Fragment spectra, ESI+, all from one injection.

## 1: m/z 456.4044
up to 5% at m/z 64.0113; 71.0860; 89.0601; 95.0859; 107.0856; 205.0415.
5 to 25% at m/z 57.0706 [C4H9+]; 75.1002; 141.1270 [C9H17O+]; 303.3192.
over 25% at m/z 74.0969.
Best ion formula, uncertain: C27H54NO4+. RT 10.6 min.

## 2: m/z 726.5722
up to 5% at m/z 55.0550; 60.0450; 75.1002; 85.1015; 87.0445; 109.1013 [C8H13+]; 133.1008; 135.1171; 187.1115 [C13H15O+]; 191.1791 [C14H23+]; 303.3354.
5 to 25% at m/z 57.0706 [C4H9+]; 59.0498 [C3H7O+]; 69.0705 [C5H9+]; 71.0860 [C5H11+]; 81.0704 [C6H9+]; 83.0860 [C6H11+]; 89.0602; 95.0859 [C7H11+]; 97.1013 [C7H13+]; 133.0859.
over 25% at m/z 74.0970.
Best ion formula, uncertain: C38H80NO11+. RT 10.6 min.

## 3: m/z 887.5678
5 to 25% at m/z 95.0861 [C7H11+]; 447.2196 [C29H27N4O+]; 459.2133; 460.2231 [C27H30N3O4+]; 462.2389 [C27H32N3O4+]; 473.2325 [C30H33O5+]; 474.2397 [C28H32N3O4+]; 487.2506; 515.2443; 533.2578 [C35H35NO4+•]; 534.2614; 547.2695 [C31H37N3O6+•]; 575.2634; 576.2710; 593.2737; 809.5369 [C53H69N4O3+ (C2H6O3 lost)]; 810.5415 [C50H72N3O6+ (C5H3N lost)].
over 25% at m/z 74.0969 [C4H12N+]; 461.2303; 827.5460; 828.5483; 887.5663 [C55H75N4O6+ precursor].
Best ion formula, uncertain: C55H75N4O6+. RT 10.6 min.

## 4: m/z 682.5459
up to 5% at m/z 59.0498 [C3H7O+]; 67.0549 [C5H7+]; 75.1003; 111.1169; 121.1009; 191.1799.
5 to 25% at m/z 55.0549 [C4H7+]; 60.0450 [C2H6NO+]; 69.0705 [C5H9+]; 71.0862 [C5H11+]; 81.0704 [C6H9+]; 83.0860 [C6H11+]; 85.1014 [C6H13+]; 95.0858 [C7H11+]; 97.1016 [C7H13+]; 109.1012 [C8H13+]; 133.0860; 264.2678; 282.2780.
over 25% at m/z 57.0705 [C4H9+]; 74.0970 [C4H12N+]; 89.0601.
Best ion formula, uncertain: C36H76NO10+. Another ion of the same compound would help confirm this. RT 10.6 min.

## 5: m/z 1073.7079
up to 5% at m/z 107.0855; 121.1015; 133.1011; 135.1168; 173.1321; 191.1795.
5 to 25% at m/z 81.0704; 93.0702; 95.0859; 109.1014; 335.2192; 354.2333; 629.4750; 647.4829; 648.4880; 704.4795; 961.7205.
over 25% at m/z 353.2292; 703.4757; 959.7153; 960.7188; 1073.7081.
By mass alone: 109.1014 C8H13+, 95.0859 C7H11+, 93.0702 C7H9+, 81.0704 C6H9+. RT 10.6 min.

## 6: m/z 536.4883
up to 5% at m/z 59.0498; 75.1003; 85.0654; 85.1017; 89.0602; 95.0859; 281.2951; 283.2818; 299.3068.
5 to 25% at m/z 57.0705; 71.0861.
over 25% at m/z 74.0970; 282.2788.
By mass alone: 74.0970 C4H12N+, 71.0861 C5H11+, 57.0705 C4H9+. RT 10.6 min.

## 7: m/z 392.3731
up to 5% at m/z 67.0545; 69.0703 [C5H9+]; 75.1005; 81.0700; 90.0634; 95.0856 [C7H11+]; 107.0850; 152.0993; 384.3756.
5 to 25% at m/z 83.0859 [C6H11+]; 85.1015 [C6H13+]; 107.0702 [C4H11O3+]; 133.0859; 195.1229.
over 25% at m/z 57.0705 [C4H9+]; 71.0862 [C5H11+]; 74.0970; 89.0602; 151.0965 [C6H15O4+].
Best ion formula, uncertain: C22H50NO4+. Class: Organooxygen compounds. RT 10.6 min.

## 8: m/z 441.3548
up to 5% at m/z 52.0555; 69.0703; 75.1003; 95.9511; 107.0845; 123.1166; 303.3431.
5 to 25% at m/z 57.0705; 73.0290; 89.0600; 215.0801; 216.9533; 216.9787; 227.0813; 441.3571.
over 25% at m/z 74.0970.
Ion formula C24H50NaO5+; adduct and structure open. Another ion of the same compound would help confirm this. Some main peaks are unassigned, so the spectrum may be mixed. RT 10.7 min.

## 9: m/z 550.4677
up to 5% at m/z 55.0549; 59.0499; 75.1003; 81.0702 [C6H9+]; 85.1013 [C6H13+]; 95.0858 [C7H11+]; 109.1013; 111.1165.
5 to 25% at m/z 57.0706 [C4H9+]; 69.0706 [C5H9+]; 71.0860 [C5H11+]; 83.0859 [C6H11+]; 97.1016 [C7H13+]; 133.0859.
over 25% at m/z 74.0970; 89.0602.
Best ion formula, uncertain: C30H64NO7+. RT 10.7 min.

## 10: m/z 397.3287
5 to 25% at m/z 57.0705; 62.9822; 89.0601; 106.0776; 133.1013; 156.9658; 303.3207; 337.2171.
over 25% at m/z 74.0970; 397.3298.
Best ion formula, uncertain: C22H46NaO4+. Another ion of the same compound would help confirm this. RT 10.7 min.

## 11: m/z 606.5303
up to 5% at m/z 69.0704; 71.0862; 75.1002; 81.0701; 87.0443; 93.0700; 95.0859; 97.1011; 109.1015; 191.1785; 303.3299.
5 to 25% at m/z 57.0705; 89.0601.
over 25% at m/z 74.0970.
Formula candidates: C34H72NO7+, score 0.53. If C34H72NO7+: main product ions: 95.0859 C7H11+, 57.0705 C4H9+. RT 10.7 min.

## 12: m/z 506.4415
up to 5% at m/z 55.0549; 67.0548; 75.1002; 81.0704; 85.1016; 87.0446 [C4H7O2+]; 95.0857 [C7H11+]; 109.1014; 111.1168 [C8H15+]; 120.0558; 217.0520; 239.1489; 303.3216.
5 to 25% at m/z 57.0706 [C4H9+]; 69.0704 [C5H9+]; 71.0860 [C5H11+]; 83.0860 [C6H11+]; 97.1017 [C7H13+]; 133.0860; 217.0771.
over 25% at m/z 74.0970; 89.0602.
Best ion formula, uncertain: C28H60NO6+. RT 10.7 min.

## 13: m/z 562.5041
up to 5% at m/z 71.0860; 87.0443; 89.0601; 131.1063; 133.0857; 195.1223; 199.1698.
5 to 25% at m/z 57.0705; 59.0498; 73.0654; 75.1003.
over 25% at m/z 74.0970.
Formula candidates: C32H68NO6+, score 0.76. If C32H68NO6+: main product ions: 73.0654 C4H9O+, 59.0498 C3H7O+, 57.0705 C4H9+. RT 10.7 min.

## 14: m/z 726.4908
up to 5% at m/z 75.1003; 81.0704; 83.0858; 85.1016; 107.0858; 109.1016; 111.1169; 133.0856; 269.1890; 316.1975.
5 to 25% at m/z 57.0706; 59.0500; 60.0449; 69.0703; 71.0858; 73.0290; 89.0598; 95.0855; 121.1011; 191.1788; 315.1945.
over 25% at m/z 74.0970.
Formula candidates: C36H73NO11P+, score 0.45. By mass alone: 95.0855 C7H11+, 89.0598 C4H9O2+, 74.0970 C4H12N+, 73.0290 C3H5O2+, 71.0858 C5H11+, 69.0703 C5H9+, 60.0449 C2H6NO+. RT 10.7 min.

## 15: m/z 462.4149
up to 5% at m/z 69.0705 [C5H9+]; 75.1003; 81.0705; 83.0859; 95.0860; 97.1015 [C7H13+]; 109.1015; 133.0862; 195.1219.
5 to 25% at m/z 57.0705 [C4H9+]; 71.0861 [C5H11+]; 89.0601.
over 25% at m/z 74.0970.
Best ion formula, uncertain: C26H56NO5+. RT 10.7 min.

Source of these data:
Source given for the study: environmental samples
MS platform: Q Exactive HF
Preparation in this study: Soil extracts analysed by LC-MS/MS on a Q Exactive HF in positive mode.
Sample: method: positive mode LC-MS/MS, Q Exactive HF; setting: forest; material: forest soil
Title: Tuebingen Forest Soil Meta-Metabolome
